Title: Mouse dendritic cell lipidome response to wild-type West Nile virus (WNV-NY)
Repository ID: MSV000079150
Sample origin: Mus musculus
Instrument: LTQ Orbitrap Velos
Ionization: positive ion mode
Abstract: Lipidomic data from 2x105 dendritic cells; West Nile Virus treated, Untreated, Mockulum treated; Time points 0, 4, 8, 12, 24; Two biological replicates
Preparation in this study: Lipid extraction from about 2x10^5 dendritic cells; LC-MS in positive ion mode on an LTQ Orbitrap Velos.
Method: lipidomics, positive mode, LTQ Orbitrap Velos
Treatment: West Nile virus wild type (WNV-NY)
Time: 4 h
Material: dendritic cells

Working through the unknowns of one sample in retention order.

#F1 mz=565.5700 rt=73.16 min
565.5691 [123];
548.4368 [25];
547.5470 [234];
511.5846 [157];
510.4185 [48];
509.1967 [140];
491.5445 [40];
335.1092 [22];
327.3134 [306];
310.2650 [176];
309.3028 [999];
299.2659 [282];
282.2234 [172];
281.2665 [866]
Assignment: Ion formula C36H73N2O2+; adduct and structure open. This scan alone may not settle the call.

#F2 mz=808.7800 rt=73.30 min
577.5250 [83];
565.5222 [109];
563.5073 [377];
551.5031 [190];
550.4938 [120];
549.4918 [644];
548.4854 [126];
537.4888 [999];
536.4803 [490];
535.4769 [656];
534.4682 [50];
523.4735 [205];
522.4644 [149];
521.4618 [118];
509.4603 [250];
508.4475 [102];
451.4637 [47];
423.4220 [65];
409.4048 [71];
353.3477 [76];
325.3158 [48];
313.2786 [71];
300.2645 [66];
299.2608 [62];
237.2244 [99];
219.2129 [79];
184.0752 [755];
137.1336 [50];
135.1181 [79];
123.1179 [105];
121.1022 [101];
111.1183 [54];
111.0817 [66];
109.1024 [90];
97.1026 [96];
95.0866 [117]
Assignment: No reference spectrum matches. No formula scored well. By mass alone: 111.1183 C8H15+, 97.1026 C7H13+.

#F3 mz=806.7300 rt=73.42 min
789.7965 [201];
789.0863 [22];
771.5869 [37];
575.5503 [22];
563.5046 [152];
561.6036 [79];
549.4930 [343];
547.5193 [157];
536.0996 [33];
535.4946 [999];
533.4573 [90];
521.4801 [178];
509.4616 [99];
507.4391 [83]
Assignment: Ion formula C50H96NO6+; adduct and structure open.

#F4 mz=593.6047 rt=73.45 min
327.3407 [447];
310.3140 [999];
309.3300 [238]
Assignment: Likely CCCCCCCCCCCCCCCCCC(=O)NCCNC(=O)CCCCCCCCCCCCCCCCC or a close isomer (C38H76N2O2, [M+H]+). Confidence 0.75.
Chance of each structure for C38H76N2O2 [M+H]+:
  CCCCCCCCCCCCCCCCCC(=O)NCCNC(=O)CCCCCCCCCCCCCCCCC, p=75%
  not listed, p=25%
Peaks:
  327.3407 = C20H43N2O+
  310.3140 = C20H40NO+
  309.3300 = C20H41N2+

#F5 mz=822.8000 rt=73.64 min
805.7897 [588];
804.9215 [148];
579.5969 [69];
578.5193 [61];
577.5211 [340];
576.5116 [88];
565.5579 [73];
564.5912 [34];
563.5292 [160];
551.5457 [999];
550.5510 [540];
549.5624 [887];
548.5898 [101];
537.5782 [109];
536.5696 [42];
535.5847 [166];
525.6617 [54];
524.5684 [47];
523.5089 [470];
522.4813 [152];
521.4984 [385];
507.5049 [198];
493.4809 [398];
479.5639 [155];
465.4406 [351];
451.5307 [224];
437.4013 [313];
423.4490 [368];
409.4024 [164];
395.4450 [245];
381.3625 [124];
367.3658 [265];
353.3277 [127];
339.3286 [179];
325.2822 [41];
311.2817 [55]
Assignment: Tentative composition C52H104NO5+. Confidence 0.58.
Peaks:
  565.5579 = C37H73O3+
  551.5457 = C36H71O3+
  549.5624 = C37H73O2+
  535.5847 = C37H75O+
  523.5089 = C34H67O3+
  521.4984 = C34H65O3+
  479.5639 = C34H71+
  465.4406 = C30H57O3+
  451.5307 = C32H67+
  437.4013 = C28H53O3+
  353.3277 = C26H41+
  339.3286 = C22H43O2+

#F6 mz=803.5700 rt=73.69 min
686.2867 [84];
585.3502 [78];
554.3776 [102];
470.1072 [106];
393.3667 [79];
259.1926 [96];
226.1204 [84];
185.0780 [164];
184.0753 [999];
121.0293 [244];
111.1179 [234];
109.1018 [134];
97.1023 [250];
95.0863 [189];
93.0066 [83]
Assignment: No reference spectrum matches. No formula scored well. By mass alone: 111.1179 C8H15+, 97.1023 C7H13+.

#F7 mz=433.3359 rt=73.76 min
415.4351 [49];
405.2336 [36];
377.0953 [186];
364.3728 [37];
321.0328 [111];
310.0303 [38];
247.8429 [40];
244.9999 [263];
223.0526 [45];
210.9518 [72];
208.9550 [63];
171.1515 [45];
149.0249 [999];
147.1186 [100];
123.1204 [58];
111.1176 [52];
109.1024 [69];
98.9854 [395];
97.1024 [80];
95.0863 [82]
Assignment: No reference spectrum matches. No formula scored well. By mass alone: 111.1176 C8H15+, 97.1024 C7H13+.

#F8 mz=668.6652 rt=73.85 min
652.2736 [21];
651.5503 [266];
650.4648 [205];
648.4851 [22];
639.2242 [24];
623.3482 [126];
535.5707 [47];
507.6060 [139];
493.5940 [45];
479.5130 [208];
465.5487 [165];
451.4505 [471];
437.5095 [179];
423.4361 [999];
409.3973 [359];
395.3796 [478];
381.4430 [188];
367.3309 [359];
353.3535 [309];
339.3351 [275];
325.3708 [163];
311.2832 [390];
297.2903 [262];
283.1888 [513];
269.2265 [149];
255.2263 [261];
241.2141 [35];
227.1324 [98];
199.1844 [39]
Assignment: Tentative composition C42H86NO4+. This scan alone may not settle the call.
